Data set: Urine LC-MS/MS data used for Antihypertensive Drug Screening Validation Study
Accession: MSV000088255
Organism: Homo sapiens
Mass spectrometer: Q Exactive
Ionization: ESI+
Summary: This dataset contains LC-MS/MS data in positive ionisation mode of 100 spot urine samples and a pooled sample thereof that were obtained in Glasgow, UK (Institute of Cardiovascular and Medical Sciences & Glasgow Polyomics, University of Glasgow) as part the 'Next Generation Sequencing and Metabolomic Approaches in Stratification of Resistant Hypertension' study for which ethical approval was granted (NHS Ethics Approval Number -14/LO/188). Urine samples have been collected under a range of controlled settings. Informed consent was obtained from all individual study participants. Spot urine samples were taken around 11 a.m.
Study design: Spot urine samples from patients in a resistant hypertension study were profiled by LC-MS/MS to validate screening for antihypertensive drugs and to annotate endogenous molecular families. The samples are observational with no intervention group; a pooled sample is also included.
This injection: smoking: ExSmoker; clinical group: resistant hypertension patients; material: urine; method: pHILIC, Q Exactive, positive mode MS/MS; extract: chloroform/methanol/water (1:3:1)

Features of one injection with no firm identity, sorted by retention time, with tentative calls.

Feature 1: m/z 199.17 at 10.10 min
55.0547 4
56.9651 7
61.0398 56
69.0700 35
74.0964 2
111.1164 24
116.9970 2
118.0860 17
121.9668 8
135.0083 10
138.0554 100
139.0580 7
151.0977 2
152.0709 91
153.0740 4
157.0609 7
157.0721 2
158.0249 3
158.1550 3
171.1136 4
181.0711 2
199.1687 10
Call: Fragments with one fitting formula: 111.1164 C8H15+, 69.0700 C5H9+.

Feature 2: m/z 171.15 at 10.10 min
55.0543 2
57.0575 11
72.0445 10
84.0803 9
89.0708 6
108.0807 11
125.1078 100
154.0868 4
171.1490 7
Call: Fragments with one fitting formula: 125.1078 C7H13N2+, 89.0708 C3H9N2O+, 72.0445 C3H6NO+.

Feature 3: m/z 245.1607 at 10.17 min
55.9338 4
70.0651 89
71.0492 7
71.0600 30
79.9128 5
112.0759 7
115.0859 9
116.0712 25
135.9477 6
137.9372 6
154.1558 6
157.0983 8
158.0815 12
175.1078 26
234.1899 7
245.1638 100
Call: Fragments with one fitting formula: 158.0815 C7H12NO3+, 112.0759 C6H10NO+, 71.0600 C3H7N2+, 71.0492 C4H7O+, 70.0651 C4H8N+. Possible markers: 70.0651 (proline immonium).
